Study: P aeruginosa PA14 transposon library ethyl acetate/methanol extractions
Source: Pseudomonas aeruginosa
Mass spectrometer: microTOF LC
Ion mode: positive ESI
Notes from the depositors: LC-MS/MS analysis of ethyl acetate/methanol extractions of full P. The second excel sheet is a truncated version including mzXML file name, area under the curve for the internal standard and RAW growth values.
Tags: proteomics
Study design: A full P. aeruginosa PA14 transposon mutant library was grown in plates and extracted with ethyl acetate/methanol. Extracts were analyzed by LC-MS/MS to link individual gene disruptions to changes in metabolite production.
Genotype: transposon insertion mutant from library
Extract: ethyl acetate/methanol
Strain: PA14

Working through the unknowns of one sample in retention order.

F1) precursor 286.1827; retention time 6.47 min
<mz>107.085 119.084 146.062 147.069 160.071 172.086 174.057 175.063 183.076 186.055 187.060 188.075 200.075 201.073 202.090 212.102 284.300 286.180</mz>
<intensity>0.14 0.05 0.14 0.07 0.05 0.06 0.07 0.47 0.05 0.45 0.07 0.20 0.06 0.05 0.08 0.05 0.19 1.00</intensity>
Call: Likely formula C18H23NO2 ([M+H]+, ion C18H24NO2+).
Candidates for C18H23NO2 [M+H]+, with the chance of each: 1-hydroxy-2-(non-1-en-1-yl)quinolin-4-one, CCCCCCCC=Cc1cc(=O)c2ccccc2n1O (16%); CCCCCCCC=Cc1[nH]c2ccccc2c(=O)c1O (in silico) (6%); 2-(octylamino)naphthalene-1,4-dione, CCCCCCCCNC1=CC(=O)c2ccccc2C1=O (4%); something else (74%)
Assigned peaks: 286.180 = C18H24NO2+ precursor; 186.055 = C11H8NO2+ (loss of C7H16); 174.057 = C10H8NO2+ (loss of C8H16); 119.084 = C9H11+ (loss of C9H13NO2); 107.085 = C8H11+ (loss of C10H13NO2)

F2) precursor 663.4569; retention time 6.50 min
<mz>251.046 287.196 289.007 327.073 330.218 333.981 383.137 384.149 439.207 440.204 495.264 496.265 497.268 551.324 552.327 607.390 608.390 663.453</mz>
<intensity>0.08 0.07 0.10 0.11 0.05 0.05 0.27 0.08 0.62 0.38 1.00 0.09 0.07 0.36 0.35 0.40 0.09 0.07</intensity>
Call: Tentatively Tris(2,4-di-tert-butylphenyl)phosphate, CC(C)(C)c1ccc(OP(=O)(Oc2ccc(C(C)(C)C)cc2C(C)(C)C)Oc2ccc(C(C)(C)C)cc2C(C)(C)C)c(C(C)(C)C)c1 or a related isomer (C42H63O4P, [M+H]+). Likely class: Organic phosphoric acids and derivatives.
Candidates for C42H63O4P [M+H]+, with the chance of each: Tris(2,4-di-tert-butylphenyl)phosphate, CC(C)(C)c1ccc(OP(=O)(Oc2ccc(C(C)(C)C)cc2C(C)(C)C)Oc2ccc(C(C)(C)C)cc2C(C)(C)C)c(C(C)(C)C)c1 (41%); something else (59%)
Assigned peaks: 663.453 = C42H64O4P+ precursor; 607.390 = C38H56O4P+ (loss of C4H8); 551.324 = C34H48O4P+ (loss of C8H16); 495.264 = C30H40O4P+ (loss of C12H24); 439.207 = C26H32O4P+; 383.137 = C22H24O4P+; 251.046 = C12H12O4P+

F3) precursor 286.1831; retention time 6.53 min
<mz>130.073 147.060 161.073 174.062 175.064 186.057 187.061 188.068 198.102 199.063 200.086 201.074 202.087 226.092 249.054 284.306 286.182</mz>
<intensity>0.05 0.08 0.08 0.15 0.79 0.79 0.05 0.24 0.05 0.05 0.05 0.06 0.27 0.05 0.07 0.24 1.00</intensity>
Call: Likely calcium adduct ion: CaC15H29NNa+.

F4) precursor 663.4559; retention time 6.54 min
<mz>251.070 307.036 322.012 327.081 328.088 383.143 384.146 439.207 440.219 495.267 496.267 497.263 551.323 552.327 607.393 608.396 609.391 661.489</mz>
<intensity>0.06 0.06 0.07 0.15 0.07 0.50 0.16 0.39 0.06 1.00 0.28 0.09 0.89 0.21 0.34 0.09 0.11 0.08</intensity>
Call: [M+H]+ of C42H63O4P, probably Tris(2,4-di-tert-butylphenyl)phosphate, CC(C)(C)c1ccc(OP(=O)(Oc2ccc(C(C)(C)C)cc2C(C)(C)C)Oc2ccc(C(C)(C)C)cc2C(C)(C)C)c(C(C)(C)C)c1.
Candidates for C42H63O4P [M+H]+, with the chance of each: Tris(2,4-di-tert-butylphenyl)phosphate, CC(C)(C)c1ccc(OP(=O)(Oc2ccc(C(C)(C)C)cc2C(C)(C)C)Oc2ccc(C(C)(C)C)cc2C(C)(C)C)c(C(C)(C)C)c1 (76%); something else (24%)
Assigned peaks: 607.393 = C38H56O4P+ (loss of C4H8); 551.323 = C34H48O4P+ (loss of C8H16); 495.267 = C30H40O4P+ (loss of C12H24); 439.207 = C26H32O4P+; 383.143 = C22H24O4P+

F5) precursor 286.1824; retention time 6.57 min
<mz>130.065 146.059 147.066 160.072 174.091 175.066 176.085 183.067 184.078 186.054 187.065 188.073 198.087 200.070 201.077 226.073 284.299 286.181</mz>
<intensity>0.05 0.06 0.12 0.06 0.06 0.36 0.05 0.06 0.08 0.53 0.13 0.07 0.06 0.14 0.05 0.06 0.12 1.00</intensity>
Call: Tentative composition C18H24NO2+.
Candidates for C18H23NO2 [M+H]+, with the chance of each: 1-hydroxy-2-(non-1-en-1-yl)quinolin-4-one, CCCCCCCC=Cc1cc(=O)c2ccccc2n1O (39%); something else (61%)
Assigned peaks: 286.181 = C18H24NO2+ precursor; 200.070 = C12H10NO2+ (loss of C6H14); 186.054 = C11H8NO2+ (loss of C7H16); 184.078 = C12H10NO+ (loss of C6H14O); 174.091 = C11H12NO+ (loss of C7H12O); 146.059 = C9H8NO+ (loss of C9H16O); 130.065 = C9H8N+ (loss of C9H16O2)

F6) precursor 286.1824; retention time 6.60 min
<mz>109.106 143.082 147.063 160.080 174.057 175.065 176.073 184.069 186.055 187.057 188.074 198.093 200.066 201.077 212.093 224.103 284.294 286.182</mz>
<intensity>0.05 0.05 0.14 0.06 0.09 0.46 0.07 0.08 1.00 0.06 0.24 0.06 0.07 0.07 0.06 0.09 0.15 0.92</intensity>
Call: Tentative composition C18H24NO2+. This scan alone may not settle the call.
Assigned peaks: 286.182 = C18H24NO2+ precursor; 198.093 = C13H12NO+ (loss of C5H12O); 186.055 = C11H8NO2+ (loss of C7H16); 176.073 = C10H10NO2+ (loss of C8H14)

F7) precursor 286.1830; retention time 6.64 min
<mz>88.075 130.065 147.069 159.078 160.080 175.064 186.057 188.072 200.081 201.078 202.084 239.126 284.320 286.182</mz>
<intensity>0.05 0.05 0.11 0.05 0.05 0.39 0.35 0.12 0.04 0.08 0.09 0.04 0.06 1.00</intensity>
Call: Likely formula C18H23NO2 ([M+H]+, ion C18H24NO2+).
Candidates for C18H23NO2 [M+H]+, with the chance of each: 1-hydroxy-2-(non-1-en-1-yl)quinolin-4-one, CCCCCCCC=Cc1cc(=O)c2ccccc2n1O (33%); CCCCCCCC=Cc1[nH]c2ccccc2c(=O)c1O (in silico) (7%); something else (60%)
Assigned peaks: 286.182 = C18H24NO2+ precursor; 202.084 = C12H12NO2+ (loss of C6H12); 188.072 = C11H10NO2+ (loss of C7H14); 186.057 = C11H8NO2+ (loss of C7H16); 130.065 = C9H8N+ (loss of C9H16O2); 88.075 = C4H10NO+ (loss of C14H14O)

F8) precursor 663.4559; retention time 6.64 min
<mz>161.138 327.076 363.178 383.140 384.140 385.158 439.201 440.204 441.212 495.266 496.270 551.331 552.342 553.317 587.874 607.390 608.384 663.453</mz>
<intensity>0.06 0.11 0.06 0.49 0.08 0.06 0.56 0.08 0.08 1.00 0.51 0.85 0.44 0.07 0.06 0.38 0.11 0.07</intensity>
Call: [M+H]+ of C42H63O4P, probably Tris(2,4-di-tert-butylphenyl)phosphate, CC(C)(C)c1ccc(OP(=O)(Oc2ccc(C(C)(C)C)cc2C(C)(C)C)Oc2ccc(C(C)(C)C)cc2C(C)(C)C)c(C(C)(C)C)c1.
Candidates for C42H63O4P [M+H]+, with the chance of each: Tris(2,4-di-tert-butylphenyl)phosphate, CC(C)(C)c1ccc(OP(=O)(Oc2ccc(C(C)(C)C)cc2C(C)(C)C)Oc2ccc(C(C)(C)C)cc2C(C)(C)C)c(C(C)(C)C)c1 (81%); something else (19%)
Assigned peaks: 663.453 = C42H64O4P+ precursor; 607.390 = C38H56O4P+ (loss of C4H8); 551.331 = C34H48O4P+ (loss of C8H16); 495.266 = C30H40O4P+ (loss of C12H24); 439.201 = C26H32O4P+; 385.158 = C22H26O4P+; 383.140 = C22H24O4P+; 363.178 = C27H23O+; 327.076 = C18H16O4P+

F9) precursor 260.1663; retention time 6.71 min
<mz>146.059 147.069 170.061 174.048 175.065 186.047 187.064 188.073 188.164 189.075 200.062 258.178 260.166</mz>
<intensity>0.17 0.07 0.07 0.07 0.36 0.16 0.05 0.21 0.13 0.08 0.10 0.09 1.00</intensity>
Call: Tentative composition C16H22NO2+.

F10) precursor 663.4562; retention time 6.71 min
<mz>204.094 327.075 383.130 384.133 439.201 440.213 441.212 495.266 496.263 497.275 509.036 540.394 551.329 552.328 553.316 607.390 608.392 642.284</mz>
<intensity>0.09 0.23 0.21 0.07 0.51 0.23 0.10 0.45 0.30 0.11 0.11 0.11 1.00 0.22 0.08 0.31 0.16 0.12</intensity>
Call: [M+H]+ of C42H63O4P, probably Tris(2,4-di-tert-butylphenyl)phosphate, CC(C)(C)c1ccc(OP(=O)(Oc2ccc(C(C)(C)C)cc2C(C)(C)C)Oc2ccc(C(C)(C)C)cc2C(C)(C)C)c(C(C)(C)C)c1. Likely class: Organic phosphoric acids and derivatives.
Candidates for C42H63O4P [M+H]+, with the chance of each: Tris(2,4-di-tert-butylphenyl)phosphate, CC(C)(C)c1ccc(OP(=O)(Oc2ccc(C(C)(C)C)cc2C(C)(C)C)Oc2ccc(C(C)(C)C)cc2C(C)(C)C)c(C(C)(C)C)c1 (81%); something else (19%)
Assigned peaks: 607.390 = C38H56O4P+ (loss of C4H8); 551.329 = C34H48O4P+ (loss of C8H16); 495.266 = C30H40O4P+ (loss of C12H24); 439.201 = C26H32O4P+; 327.075 = C18H16O4P+

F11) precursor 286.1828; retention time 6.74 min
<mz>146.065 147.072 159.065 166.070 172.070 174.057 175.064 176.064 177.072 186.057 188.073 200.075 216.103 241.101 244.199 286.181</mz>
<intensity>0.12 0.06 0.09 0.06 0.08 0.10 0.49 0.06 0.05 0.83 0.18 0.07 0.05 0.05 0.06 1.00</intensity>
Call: Tentative composition C18H24NO2+. This scan alone may not settle the call.

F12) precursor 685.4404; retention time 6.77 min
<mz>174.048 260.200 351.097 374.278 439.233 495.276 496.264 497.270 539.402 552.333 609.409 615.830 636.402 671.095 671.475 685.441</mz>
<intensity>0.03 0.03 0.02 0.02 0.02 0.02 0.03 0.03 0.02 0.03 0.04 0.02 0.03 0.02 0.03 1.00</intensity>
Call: Tentative composition C42H63NaO4P+. This ion alone may not settle the call.

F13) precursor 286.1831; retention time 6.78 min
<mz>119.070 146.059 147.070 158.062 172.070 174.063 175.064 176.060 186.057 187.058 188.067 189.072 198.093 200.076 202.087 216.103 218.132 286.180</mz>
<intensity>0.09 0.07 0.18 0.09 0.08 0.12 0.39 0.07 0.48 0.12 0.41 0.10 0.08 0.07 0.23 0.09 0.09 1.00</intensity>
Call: Tentative composition C18H24NO2+. This scan alone may not settle the call.
Assigned peaks: 286.180 = C18H24NO2+ precursor; 216.103 = C13H14NO2+ (loss of C5H10); 202.087 = C12H12NO2+ (loss of C6H12); 198.093 = C13H12NO+ (loss of C5H12O); 186.057 = C11H8NO2+ (loss of C7H16); 158.062 = C10H8NO+ (loss of C8H16O); 146.059 = C9H8NO+ (loss of C9H16O)

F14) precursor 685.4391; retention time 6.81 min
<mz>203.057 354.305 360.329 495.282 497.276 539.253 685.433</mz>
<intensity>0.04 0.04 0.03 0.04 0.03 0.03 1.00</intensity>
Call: Tentatively Tris(2,4-di-tert-butylphenyl)phosphate, CC(C)(C)c1ccc(OP(=O)(Oc2ccc(C(C)(C)C)cc2C(C)(C)C)Oc2ccc(C(C)(C)C)cc2C(C)(C)C)c(C(C)(C)C)c1 (C42H63O4P, [M+Na]+). This ion alone may not settle the call.

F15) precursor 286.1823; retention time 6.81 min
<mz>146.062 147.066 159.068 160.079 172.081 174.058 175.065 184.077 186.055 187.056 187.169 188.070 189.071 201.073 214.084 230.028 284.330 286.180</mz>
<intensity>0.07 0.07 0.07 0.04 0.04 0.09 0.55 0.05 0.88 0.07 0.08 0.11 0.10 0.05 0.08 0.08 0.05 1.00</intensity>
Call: Likely calcium adduct ion: CaC15H29NNa+.
